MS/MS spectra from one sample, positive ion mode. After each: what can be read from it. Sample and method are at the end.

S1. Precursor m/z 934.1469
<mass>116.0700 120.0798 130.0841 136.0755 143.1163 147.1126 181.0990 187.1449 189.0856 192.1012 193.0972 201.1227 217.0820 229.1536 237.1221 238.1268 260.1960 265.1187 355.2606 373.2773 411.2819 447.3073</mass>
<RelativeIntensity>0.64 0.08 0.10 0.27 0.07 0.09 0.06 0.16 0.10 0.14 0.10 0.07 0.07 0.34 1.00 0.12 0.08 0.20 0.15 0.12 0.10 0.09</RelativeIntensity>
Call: [M+Na]+ of C27H44N7O20P3S; best candidate, uncertain: 3-Hydroxy-3-methylglutaryl-CoA, CC(O)(CC(=O)O)CC(=O)SCCNC(=O)CCNC(=O)C(O)C(C)(C)COP(=O)(O)OP(=O)(O)OCC1OC(n2cnc3c(N)ncnc32)C(O)C1OP(=O)(O)O. A better scan would help confirm this. Observed at 6.7 min.
Assigned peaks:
  116.0700: C5H10NO2+
  120.0798: C8H10N+
  136.0755: C8H10NO+
  147.1126: C6H15N2O2+
Ranked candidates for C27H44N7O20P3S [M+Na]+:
  51% 3-Hydroxy-3-methylglutaryl-CoA, CC(O)(CC(=O)O)CC(=O)SCCNC(=O)CCNC(=O)C(O)C(C)(C)COP(=O)(O)OP(=O)(O)OCC1OC(n2cnc3c(N)ncnc32)C(O)C1OP(=O)(O)O
  4% 3-Hydroxyadipyl-CoA, CC(C)(COP(=O)(O)OP(=O)(O)OCC1OC(n2cnc3c(N)ncnc32)C(O)C1OP(=O)(O)O)C(O)C(=O)NCCC(=O)NCCSC(=O)CC(O)CCC(=O)O
  45% none of these

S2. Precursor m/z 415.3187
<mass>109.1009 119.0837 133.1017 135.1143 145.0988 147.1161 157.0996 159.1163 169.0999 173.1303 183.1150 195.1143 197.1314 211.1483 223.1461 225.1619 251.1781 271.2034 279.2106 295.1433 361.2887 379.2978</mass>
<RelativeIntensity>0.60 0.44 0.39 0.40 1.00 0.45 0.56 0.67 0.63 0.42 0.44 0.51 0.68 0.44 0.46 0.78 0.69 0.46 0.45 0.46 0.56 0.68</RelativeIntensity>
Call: Ion formula C27H43O3+; adduct and structure open. Class: Steroids and steroid derivatives. Observed at 6.8 min.
Assigned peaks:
  109.1009: C8H13+
  147.1161: C11H15+
  157.0996: C12H13+
  159.1163: C12H15+
  169.0999: C13H13+
  183.1150: C14H15+
  197.1314: C15H17+
  211.1483: C16H19+
  223.1461: C17H19+
  225.1619: C17H21+
  271.2034: C19H27O+
  361.2887: C27H37+
  379.2978: C27H39O+

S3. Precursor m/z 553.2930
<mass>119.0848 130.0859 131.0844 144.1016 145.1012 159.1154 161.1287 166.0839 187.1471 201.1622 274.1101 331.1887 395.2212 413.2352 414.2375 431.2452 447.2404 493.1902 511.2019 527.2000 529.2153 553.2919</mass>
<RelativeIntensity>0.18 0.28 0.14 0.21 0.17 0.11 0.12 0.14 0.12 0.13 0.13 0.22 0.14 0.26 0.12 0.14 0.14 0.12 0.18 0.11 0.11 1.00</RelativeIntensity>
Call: Low-mass fragments fit 159.1154 C12H15+, 145.1012 C11H13+, 144.1016 C7H14NO2+, 131.0844 C10H11+, 119.0848 C9H11+. Observed at 6.8 min.

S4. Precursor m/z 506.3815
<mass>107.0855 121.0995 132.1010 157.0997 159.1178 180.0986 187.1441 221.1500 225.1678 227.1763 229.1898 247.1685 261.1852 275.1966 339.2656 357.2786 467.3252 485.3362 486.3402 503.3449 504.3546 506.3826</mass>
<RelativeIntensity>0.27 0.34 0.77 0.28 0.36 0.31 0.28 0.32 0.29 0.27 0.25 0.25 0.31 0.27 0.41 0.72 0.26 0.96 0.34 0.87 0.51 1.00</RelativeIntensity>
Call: Best ion formula, uncertain: C30H52NO5+. Some main peaks are unassigned, so the spectrum may be mixed. Observed at 6.8 min.

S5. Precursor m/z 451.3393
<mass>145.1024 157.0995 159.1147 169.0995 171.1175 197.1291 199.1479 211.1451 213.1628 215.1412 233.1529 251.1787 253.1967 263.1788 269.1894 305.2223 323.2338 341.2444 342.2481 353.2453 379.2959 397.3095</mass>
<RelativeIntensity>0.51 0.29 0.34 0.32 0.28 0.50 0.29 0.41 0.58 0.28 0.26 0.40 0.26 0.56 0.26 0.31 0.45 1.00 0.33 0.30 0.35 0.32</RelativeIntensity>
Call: Best ion formula, uncertain: C27H47O5+. Some main peaks are unassigned, so the spectrum may be mixed. Observed at 6.8 min.

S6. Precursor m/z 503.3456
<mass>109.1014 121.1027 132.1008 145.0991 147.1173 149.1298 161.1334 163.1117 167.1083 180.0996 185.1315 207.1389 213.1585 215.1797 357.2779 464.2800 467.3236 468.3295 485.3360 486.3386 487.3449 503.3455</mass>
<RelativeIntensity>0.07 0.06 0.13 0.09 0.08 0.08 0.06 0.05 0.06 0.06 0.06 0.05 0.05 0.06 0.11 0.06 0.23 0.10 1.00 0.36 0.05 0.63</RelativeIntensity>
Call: Best ion formula, uncertain: C29H47N2O5+. Observed at 6.8 min.
Assigned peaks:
  109.1014: C8H13+
  132.1008: C6H14NO2+
  163.1117: C11H15O+
  185.1315: C14H17+
  213.1585: C11H21N2O2+
  215.1797: C16H23+
  357.2779: C24H37O2+
  467.3236: C29H43N2O3+
  485.3360: C29H45N2O4+
  503.3455: precursor

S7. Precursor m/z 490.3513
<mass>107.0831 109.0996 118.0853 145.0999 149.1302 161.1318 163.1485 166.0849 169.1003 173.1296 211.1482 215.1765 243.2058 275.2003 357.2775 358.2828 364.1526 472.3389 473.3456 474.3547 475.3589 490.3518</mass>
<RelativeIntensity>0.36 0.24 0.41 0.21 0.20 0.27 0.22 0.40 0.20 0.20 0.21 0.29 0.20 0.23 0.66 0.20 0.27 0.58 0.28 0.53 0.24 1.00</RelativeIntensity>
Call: Likely CC(CCC(=O)O)C1CCC2C3C(O)CC4CC(N5CCCC5C(=O)O)CCC4(C)C3CCC12C (C29H47NO5, [M+H]+). Class: Steroids and steroid derivatives. Observed at 6.8 min.
Assigned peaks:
  118.0853: C5H12NO2+
  145.0999: C11H13+
  161.1318: C12H17+
  166.0849: C9H12NO2+
  169.1003: C13H13+
  211.1482: C16H19+
  275.2003: C18H27O2+
  357.2775: C24H37O2+
  472.3389: C29H46NO4+
  473.3456: C29H47NO4+•
  490.3518: precursor
Ranked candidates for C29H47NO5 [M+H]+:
  78% CC(CCC(=O)O)C1CCC2C3C(O)CC4CC(N5CCCC5C(=O)O)CCC4(C)C3CCC12C
  3% CC(CCC(=O)O)C1CCC2C3CCC4CC(N5CCCC5C(=O)O)CCC4(C)C3CC(O)C12C (in silico)
  19% none of these

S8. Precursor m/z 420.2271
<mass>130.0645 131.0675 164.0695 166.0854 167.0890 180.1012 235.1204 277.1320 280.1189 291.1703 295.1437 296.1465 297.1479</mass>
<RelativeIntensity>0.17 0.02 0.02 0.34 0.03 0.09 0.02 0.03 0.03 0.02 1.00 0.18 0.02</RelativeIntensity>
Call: Best ion formula, uncertain: C25H30N3O3+. Observed at 6.8 min.
Assigned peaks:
  130.0645: C9H8N+
  166.0854: C9H12NO2+
  180.1012: C10H14NO2+
  295.1437: C18H19N2O2+

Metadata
Organisms in the study include: Homo sapiens, Rattus norvegicus
MS platform: maXis
Preparation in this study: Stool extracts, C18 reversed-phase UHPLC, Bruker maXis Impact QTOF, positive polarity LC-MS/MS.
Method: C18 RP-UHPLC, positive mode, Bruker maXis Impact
Material: stool
Project: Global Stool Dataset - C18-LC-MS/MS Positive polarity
Keywords: Stool
